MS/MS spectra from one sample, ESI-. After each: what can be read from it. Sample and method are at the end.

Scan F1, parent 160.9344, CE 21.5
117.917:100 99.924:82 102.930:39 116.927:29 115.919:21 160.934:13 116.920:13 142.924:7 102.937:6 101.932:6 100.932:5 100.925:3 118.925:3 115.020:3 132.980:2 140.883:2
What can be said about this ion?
Reads as inorganic or metal-containing ion. Confidence 0.80. The spectrum may be mixed. RT 9.3 min.

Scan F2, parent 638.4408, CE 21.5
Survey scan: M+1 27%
578.420:100[C30H61NO7P- (C2H4O2 lost)] 353.343:29[C23H45O2-] 97.267:15 219.474:7 219.491:7 429.855:5 360.545:5 62.126:5 136.225:5 173.527:5 114.198:4 79.168:4 51.264:4 65.415:4
What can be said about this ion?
The ion is C32H65NO9P-. Confidence 0.98. RT 9.3 min.

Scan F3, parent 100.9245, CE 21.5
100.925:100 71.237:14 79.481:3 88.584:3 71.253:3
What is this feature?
Reads as inorganic or metal-containing ion. This scan alone may not settle the call. Confidence 0.78. The spectrum may be mixed. RT 9.4 min.

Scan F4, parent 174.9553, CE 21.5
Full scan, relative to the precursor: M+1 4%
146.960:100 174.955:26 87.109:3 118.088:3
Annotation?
Reads as inorganic or metal-containing ion. This scan alone may not settle the call. Confidence 0.78. RT 9.7 min.

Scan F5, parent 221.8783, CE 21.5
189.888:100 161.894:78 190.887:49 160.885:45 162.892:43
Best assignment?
Reads as inorganic or metal-containing ion. Confidence 0.80. RT 10.8 min.

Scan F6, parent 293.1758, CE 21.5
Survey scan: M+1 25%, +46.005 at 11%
236.105:100[C13H16O4-•] 221.154:62[C14H21O2- (C3H4O2 lost)] 293.176:57[precursor] 104.942:12 102.054:10
What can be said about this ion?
Likely formula C17H26O4 ([M-H]-, ion C17H25O4-). Class: Prenol lipids. Confidence 0.72. RT 11.3 min.

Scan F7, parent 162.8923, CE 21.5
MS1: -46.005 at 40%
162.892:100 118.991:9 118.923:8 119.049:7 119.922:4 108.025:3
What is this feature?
Reads as inorganic or metal-containing ion. This scan alone may not settle the call. Confidence 0.78. RT 11.4 min.

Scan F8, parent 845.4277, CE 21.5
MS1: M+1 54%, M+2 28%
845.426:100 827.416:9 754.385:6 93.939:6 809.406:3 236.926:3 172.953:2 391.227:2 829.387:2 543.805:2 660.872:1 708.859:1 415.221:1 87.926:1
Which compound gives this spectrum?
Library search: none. Formula: undetermined. Losses from the precursor: H2O to 827.416, 2 H2O to 809.406. RT 12.2 min.

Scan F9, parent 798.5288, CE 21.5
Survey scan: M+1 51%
277.217:100[C18H29O2-] 798.529:89[precursor] 269.248:30[C17H33O2-] 598.704:5 691.810:5 207.031:5 179.907:5 316.860:4 203.044:4 252.823:4
Which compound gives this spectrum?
Tentatively the lipid PS 37:3 (C43H78NO10P, [M-H]-). Confidence 0.66. RT 12.5 min.

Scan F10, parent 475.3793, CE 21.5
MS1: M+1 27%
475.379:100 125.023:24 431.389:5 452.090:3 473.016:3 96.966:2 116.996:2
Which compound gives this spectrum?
Best ion formula, uncertain: C30H51O4-. This scan alone may not settle the call. RT 12.8 min.

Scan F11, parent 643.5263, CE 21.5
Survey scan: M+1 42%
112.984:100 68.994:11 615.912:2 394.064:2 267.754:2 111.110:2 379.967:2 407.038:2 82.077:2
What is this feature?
Reads as inorganic or metal-containing ion. Confidence 0.65. RT 13.0 min.

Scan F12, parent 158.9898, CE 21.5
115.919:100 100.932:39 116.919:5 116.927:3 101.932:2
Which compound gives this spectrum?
Reads as inorganic or metal-containing ion. Confidence 0.80. The spectrum may be mixed. RT 13.3 min.

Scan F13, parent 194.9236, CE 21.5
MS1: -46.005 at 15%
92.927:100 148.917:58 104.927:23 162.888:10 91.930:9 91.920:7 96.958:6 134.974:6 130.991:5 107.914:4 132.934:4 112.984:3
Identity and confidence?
Reads as inorganic or metal-containing ion. Confidence 0.80. RT 13.8 min.

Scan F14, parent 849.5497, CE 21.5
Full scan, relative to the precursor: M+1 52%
849.550:100[precursor] 241.011:3[C6H10O8P-] 391.225:3[C19H36O6P-] 553.278:1[C25H46O11P-] 567.300:1 99.923:1 405.243:1[C27H33O3-] 269.247:1[C17H33O2-] 716.001:1 749.432:1 414.433:1 256.734:1 86.980:1
What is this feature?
Likely the lipid PI 35:1 (C44H83O13P, [M-H]-). Confidence 0.74. RT 14.0 min.

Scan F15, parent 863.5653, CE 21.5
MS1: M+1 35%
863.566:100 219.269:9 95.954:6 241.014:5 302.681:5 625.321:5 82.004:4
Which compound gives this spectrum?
Best ion formula, uncertain: C45H84O13P-. RT 14.7 min.

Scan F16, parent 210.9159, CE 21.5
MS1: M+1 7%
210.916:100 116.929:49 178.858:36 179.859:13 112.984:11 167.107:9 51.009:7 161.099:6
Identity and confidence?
Reads as inorganic or metal-containing ion. Confidence 0.80. RT 14.9 min.

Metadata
Organism: Solanum lycopersicum
MS platform: Thermo Q Exactive Plus Orbitrap
Method: C30 reversed phase, negative mode
Treatment: control (no waterlogging)
Strain: Moneymaker
Material: roots
Extract: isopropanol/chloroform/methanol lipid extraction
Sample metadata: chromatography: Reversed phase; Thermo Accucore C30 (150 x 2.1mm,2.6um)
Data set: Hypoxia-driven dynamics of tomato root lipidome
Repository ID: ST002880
